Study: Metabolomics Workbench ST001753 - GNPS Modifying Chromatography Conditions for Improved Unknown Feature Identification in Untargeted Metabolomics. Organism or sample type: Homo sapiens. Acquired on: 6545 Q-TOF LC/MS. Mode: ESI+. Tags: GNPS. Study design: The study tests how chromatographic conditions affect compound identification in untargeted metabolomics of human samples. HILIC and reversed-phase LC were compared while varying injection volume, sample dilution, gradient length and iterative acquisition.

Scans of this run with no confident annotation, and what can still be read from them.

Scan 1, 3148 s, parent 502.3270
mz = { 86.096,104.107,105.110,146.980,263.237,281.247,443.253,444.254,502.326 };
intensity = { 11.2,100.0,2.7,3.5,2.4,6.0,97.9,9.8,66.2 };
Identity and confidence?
Likely formula C24H50NO6P ([M+Na]+, ion C24H50NNaO6P+). Class: Glycerophospholipids.
Fragment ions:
- 502.326 = C24H50NNaO6P+ (precursor)
- 443.253 = C21H41NaO6P+ (loss of C3H9N)
- 281.247 = C18H33O2+
- 104.107 = C5H14NO+
- 86.096 = C5H12N+

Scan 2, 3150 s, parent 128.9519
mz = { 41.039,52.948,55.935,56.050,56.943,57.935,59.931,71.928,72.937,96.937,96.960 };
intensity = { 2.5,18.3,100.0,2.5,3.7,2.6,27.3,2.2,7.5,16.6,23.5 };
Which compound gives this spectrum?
Likely inorganic or metal-containing ion.

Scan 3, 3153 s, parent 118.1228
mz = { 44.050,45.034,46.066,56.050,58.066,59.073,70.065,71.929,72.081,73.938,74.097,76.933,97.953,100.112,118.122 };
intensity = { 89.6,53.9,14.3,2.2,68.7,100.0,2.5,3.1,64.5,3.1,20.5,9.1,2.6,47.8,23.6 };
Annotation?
[M+H]+ of C6H15NO, probably N,N-Diethylethanolamine, CCN(CC)CCO.
Fragment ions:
- 118.122 = C6H16NO+ (precursor)
- 100.112 = C6H14N+ (loss of H2O)
- 74.097 = C4H12N+ (loss of C2H4O)
- 72.081 = C4H10N+ (loss of C2H6O)
- 58.066 = C3H8N+ (loss of C3H8O)
- 46.066 = C2H8N+ (loss of C4H8O)
- 45.034 = C2H5O+ (loss of C4H11N)
- 44.050 = C2H6N+ (loss of C4H10O)
Possible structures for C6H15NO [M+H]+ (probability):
- N,N-Diethylethanolamine, CCN(CC)CCO, p=80%
- something else, p=20%

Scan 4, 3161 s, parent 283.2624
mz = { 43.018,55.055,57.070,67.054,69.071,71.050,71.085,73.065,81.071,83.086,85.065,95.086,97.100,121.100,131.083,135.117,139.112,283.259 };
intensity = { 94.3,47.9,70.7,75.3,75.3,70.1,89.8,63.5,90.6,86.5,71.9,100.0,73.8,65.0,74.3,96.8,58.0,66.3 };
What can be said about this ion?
Tentative formulas, best first: C18H35O2+, score 0.73. Top candidate: [M+H]+ of C18H34O2. Assuming C18H35O2+: peaks explained: 139.112 C9H15O+, 135.117 C10H15+, 121.100 C9H13+, 97.100 C7H13+, 95.086 C7H11+, 85.065 C5H9O+, 83.086 C6H11+, 73.065 C4H9O+, 71.085 C5H11+, 71.050 C4H7O+, 69.071 C5H9+, 67.054 C5H7+, 57.070 C4H9+, 55.055 C4H7+, 43.018 C2H3O+. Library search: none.

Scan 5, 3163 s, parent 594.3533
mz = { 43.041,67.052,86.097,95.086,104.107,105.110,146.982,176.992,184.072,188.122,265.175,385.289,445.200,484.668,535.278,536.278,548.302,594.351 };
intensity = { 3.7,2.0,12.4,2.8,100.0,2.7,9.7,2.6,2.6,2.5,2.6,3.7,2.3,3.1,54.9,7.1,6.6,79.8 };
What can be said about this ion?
A weak lead: LPC 22:4, C30H54NO7P, [M+Na]+.
Fragment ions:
- 594.351 = C30H54NNaO7P+ (precursor)
- 535.278 = C27H45NaO7P+ (loss of C3H9N)
- 146.982 = C2H5NaO4P+
- 104.107 = C5H14NO+
- 86.097 = C5H12N+

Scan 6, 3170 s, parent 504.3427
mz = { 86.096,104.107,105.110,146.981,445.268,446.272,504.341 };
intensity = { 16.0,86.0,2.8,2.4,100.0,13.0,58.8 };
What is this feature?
A weak lead: LPC O-16:0, C24H52NO6P, [M+Na]+.
Fragment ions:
- 504.341 = C24H52NNaO6P+ (precursor)
- 445.268 = C21H43NaO6P+ (loss of C3H9N)
- 104.107 = C5H14NO+
- 86.096 = C5H12N+

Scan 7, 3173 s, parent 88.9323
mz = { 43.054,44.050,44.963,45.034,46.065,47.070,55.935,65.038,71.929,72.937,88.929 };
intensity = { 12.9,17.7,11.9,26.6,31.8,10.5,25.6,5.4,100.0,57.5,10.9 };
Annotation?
Likely iron adduct ion: FeHO2+.

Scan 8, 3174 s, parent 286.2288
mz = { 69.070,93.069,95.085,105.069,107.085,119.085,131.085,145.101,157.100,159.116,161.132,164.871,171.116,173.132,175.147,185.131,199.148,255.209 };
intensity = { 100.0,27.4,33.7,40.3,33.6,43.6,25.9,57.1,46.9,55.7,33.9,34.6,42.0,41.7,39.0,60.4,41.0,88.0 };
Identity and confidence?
Fragments with one fitting formula: 173.132 C13H17+, 161.132 C12H17+, 159.116 C12H15+, 145.101 C11H13+, 131.085 C10H11+, 119.085 C9H11+, 107.085 C8H11+, 105.069 C8H9+, 95.085 C7H11+, 93.069 C7H9+, 69.070 C5H9+. No formula scored well. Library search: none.

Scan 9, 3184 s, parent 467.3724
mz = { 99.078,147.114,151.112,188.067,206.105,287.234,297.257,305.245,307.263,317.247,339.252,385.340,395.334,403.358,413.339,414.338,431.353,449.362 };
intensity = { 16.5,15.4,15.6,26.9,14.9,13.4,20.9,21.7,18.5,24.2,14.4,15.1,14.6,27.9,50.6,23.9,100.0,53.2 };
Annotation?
Ion formula probably C28H51O5+.
Fragment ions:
- 449.362 = C28H49O4+ (loss of H2O)
- 431.353 = C28H47O3+ (loss of 2 H2O)
- 413.339 = C28H45O2+ (loss of 3 H2O)
- 403.358 = C27H47O2+ (loss of CH2O2 + H2O)
- 339.252 = C20H35O4+
- 307.263 = C20H35O2+
- 151.112 = C10H15O+

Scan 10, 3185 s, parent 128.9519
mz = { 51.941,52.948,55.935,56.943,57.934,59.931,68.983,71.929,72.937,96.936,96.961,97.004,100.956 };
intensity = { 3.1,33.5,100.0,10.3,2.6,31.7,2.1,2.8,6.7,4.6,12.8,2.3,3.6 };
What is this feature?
Likely inorganic or metal-containing ion.

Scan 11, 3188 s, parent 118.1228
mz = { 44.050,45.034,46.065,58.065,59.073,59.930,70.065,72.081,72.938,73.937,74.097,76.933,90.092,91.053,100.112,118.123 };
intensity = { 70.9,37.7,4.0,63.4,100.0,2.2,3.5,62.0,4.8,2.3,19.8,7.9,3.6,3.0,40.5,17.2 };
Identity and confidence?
[M+H]+ of C6H15NO, probably N,N-Diethylethanolamine, CCN(CC)CCO.
Fragment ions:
- 118.123 = C6H16NO+ (precursor)
- 100.112 = C6H14N+ (loss of H2O)
- 74.097 = C4H12N+ (loss of C2H4O)
- 72.081 = C4H10N+ (loss of C2H6O)
- 58.065 = C3H8N+ (loss of C3H8O)
- 45.034 = C2H5O+ (loss of C4H11N)
- 44.050 = C2H6N+ (loss of C4H10O)
Possible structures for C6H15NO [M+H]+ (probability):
- N,N-Diethylethanolamine, CCN(CC)CCO, p=80%
- something else, p=20%

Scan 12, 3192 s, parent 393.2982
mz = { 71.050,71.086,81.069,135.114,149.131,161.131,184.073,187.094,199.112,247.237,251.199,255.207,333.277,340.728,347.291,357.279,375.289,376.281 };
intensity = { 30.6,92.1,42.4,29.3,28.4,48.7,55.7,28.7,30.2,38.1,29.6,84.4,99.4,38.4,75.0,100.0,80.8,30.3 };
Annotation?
Mass differences fit H2O to 375.289, CH2O2 to 347.291, C2H4O2 to 333.277. Fragments with one fitting formula: 149.131 C11H17+, 81.069 C6H9+, 71.050 C4H7O+. No formula scored well. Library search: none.

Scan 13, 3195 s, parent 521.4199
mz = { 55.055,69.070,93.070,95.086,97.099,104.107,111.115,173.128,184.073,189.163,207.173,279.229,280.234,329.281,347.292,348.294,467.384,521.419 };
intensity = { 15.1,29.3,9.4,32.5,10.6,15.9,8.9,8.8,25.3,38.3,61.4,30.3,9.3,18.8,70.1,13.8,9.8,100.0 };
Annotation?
Fragments with one fitting formula: 104.107 C5H14NO+, 95.086 C7H11+, 93.070 C7H9+, 69.070 C5H9+, 55.055 C4H7+. No formula scored well. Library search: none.

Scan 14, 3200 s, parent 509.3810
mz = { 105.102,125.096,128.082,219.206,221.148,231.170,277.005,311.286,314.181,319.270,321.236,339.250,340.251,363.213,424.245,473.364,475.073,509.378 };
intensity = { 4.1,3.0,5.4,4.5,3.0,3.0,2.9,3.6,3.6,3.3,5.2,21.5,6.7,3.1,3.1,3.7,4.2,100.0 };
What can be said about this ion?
Fragments with one fitting formula: 125.096 C8H13O+, 105.102 C4H13N2O+. No formula scored well. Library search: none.

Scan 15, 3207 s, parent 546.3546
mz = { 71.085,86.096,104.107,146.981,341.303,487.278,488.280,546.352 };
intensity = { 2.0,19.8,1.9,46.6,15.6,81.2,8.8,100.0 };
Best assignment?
Likely formula C26H54NO7P ([M+Na]+, ion C26H54NNaO7P+). Class: Glycerophospholipids.
Fragment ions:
- 546.352 = C26H54NNaO7P+ (precursor)
- 487.278 = C23H45NaO7P+ (loss of C3H9N)
- 341.303 = C21H41O3+
- 146.981 = C2H5NaO4P+
- 86.096 = C5H12N+

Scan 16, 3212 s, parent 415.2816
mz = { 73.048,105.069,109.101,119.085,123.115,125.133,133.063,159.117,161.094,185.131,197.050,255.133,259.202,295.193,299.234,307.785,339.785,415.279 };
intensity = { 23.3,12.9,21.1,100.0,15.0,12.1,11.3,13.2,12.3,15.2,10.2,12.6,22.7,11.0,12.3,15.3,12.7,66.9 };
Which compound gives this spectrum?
Ion formula probably C24H40NaO4+.
Fragment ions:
- 415.279 = C24H40NaO4+ (precursor)
- 299.234 = C19H32NaO+
- 259.202 = C16H28NaO+
- 161.094 = C9H14NaO+
- 159.117 = C12H15+
- 125.133 = C9H17+
- 119.085 = C9H11+
- 109.101 = C8H13+
- 105.069 = C8H9+

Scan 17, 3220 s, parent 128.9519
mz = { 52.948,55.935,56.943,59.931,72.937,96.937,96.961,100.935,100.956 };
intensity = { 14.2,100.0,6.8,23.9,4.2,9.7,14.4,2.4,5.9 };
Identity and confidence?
Likely inorganic or metal-containing ion.

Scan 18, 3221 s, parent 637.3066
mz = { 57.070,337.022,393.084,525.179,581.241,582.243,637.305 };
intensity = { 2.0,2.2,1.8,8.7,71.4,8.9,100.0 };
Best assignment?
Mass differences fit C4H8 to 581.241. Tentative formulas, best first: C29H49O15+, score 0.77. Top candidate: [M+H]+ of C29H48O15. Assuming C29H49O15+: fragments: 581.241 C25H41O15+, 525.179 C21H33O15+. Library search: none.

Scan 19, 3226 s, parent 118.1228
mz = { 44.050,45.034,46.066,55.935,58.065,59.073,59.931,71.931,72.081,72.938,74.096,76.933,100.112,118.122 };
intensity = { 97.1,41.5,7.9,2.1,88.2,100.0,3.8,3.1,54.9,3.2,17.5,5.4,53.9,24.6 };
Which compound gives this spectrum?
[M+H]+ of C6H15NO, probably N,N-Diethylethanolamine, CCN(CC)CCO.
Fragment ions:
- 118.122 = C6H16NO+ (precursor)
- 100.112 = C6H14N+ (loss of H2O)
- 74.096 = C4H12N+ (loss of C2H4O)
- 72.081 = C4H10N+ (loss of C2H6O)
- 58.065 = C3H8N+ (loss of C3H8O)
- 46.066 = C2H8N+ (loss of C4H8O)
- 44.050 = C2H6N+ (loss of C4H10O)
Possible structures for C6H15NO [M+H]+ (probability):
- N,N-Diethylethanolamine, CCN(CC)CCO, p=80%
- something else, p=20%

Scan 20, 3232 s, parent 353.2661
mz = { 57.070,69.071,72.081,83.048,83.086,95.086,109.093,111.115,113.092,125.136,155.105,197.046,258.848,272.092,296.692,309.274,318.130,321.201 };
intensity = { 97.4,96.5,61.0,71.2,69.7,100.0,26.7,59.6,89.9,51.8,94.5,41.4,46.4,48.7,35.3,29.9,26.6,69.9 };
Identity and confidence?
Fragments with one fitting formula: 95.086 C7H11+, 83.086 C6H11+, 72.081 C4H10N+, 57.070 C4H9+. No formula scored well. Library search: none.

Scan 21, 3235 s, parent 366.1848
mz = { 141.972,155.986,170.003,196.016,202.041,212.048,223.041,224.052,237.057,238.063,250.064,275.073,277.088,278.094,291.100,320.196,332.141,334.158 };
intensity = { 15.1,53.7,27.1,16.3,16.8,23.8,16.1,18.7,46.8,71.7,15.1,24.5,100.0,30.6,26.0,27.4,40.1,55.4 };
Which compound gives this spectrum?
Mass differences fit CH4O to 334.158. Tentative formulas, best first: C18H28N3O3S+, score 0.18. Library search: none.

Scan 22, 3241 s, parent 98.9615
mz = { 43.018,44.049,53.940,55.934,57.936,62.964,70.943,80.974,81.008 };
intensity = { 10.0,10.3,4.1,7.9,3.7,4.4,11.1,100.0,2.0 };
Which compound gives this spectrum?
Likely inorganic or metal-containing ion.

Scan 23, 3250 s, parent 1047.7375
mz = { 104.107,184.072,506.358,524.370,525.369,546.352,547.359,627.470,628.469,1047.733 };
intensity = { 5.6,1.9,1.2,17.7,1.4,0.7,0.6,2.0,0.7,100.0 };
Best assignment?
Composition C52H109N2O14P2+; not identified further.

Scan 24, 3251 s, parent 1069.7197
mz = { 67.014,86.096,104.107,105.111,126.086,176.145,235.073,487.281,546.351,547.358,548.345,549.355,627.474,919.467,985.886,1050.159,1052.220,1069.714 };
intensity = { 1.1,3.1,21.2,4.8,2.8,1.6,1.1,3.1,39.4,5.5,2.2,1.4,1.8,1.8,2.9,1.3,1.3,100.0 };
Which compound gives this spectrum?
Composition C52H108N2NaO14P2+; not identified further.

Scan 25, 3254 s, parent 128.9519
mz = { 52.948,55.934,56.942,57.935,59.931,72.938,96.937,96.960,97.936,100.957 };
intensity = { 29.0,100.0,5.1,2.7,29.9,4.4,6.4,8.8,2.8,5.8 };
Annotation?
Likely inorganic or metal-containing ion.
